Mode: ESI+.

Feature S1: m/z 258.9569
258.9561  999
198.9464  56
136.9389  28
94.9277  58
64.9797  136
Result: Reads as inorganic or metal-containing ion. Estimated probability 0.65. Observed at 0.4 min.

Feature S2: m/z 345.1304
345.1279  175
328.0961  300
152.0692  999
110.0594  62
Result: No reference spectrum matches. No formula scored well. Observed at 0.3 min.

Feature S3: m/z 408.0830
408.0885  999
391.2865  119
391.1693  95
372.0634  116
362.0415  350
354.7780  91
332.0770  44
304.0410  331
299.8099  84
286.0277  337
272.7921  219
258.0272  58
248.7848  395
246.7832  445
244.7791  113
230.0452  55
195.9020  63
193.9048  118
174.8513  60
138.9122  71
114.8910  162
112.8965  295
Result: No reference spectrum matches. No formula scored well. Neutral losses: 2 H2O to 372.0634, C2H6O to 362.0415. Observed at 0.3 min.

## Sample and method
Species: Homo sapiens
Study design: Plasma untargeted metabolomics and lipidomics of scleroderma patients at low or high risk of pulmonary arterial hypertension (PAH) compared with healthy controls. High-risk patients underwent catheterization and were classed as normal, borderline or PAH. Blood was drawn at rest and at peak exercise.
This injection: clinical group: scleroderma with PAH; material: plasma; method: reversed-phase LC-MS, positive mode, QTOF; treatment: peak exercise
Dataset: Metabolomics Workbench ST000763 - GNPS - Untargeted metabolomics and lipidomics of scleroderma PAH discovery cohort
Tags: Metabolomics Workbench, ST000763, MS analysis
